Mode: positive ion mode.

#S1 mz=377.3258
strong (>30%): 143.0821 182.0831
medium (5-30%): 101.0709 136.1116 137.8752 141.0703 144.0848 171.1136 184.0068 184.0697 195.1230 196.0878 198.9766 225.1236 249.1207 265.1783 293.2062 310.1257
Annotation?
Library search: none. Formula: undetermined. By mass alone: 141.0703 C11H9+, 136.1116 C9H14N+, 101.0709 C4H9N2O+. RT = 480 s

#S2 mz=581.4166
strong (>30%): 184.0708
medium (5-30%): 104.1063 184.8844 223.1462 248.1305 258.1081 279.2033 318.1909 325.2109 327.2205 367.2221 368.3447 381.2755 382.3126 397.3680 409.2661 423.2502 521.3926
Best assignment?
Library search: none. Formula: undetermined. Mass differences fit C2H4O2 to 521.3926. By mass alone: 104.1063 C5H14NO+. RT = 542 s

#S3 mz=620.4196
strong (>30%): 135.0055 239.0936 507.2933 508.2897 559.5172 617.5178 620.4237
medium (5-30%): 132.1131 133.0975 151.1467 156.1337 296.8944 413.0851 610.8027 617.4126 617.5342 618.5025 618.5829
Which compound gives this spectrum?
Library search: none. Formula: undetermined. By mass alone: 132.1131 C5H14N3O+. RT = 634 s

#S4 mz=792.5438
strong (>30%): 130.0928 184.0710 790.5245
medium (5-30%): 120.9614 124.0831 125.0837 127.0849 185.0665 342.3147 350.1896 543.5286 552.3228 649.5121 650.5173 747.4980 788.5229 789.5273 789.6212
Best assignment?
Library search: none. Formula: undetermined. RT = 787 s

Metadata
Study organism: Homo sapiens
Acquired on: maXis
Preparation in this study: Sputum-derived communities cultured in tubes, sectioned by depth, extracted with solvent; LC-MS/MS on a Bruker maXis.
Material: sputum culture section
Treatment: tobramycin
Title: 3D WinCF Tubes
